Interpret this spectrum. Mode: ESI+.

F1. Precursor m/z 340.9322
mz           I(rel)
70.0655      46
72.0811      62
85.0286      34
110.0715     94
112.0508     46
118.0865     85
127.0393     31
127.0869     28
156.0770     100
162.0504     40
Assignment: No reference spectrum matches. Formula: undetermined. Low-mass fragments fit 127.0869 C6H11N2O+, 127.0393 C6H7O3+, 118.0865 C5H12NO2+, 112.0508 C4H6N3O+, 110.0715 C5H8N3+, 85.0286 C4H5O2+, 72.0811 C4H10N+, 70.0655 C4H8N+. Often a marker: 110.0715 (histidine immonium), 70.0655 (proline immonium); isomers are possible. Retention time: 15 s.

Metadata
Sample origin: Homo sapiens
Mass spectrometer: Q Exactive
Preparation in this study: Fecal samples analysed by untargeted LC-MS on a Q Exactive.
Clinical group: inflammatory bowel disease
Material: feces
Title: IBD Stool Samples Metabolomics
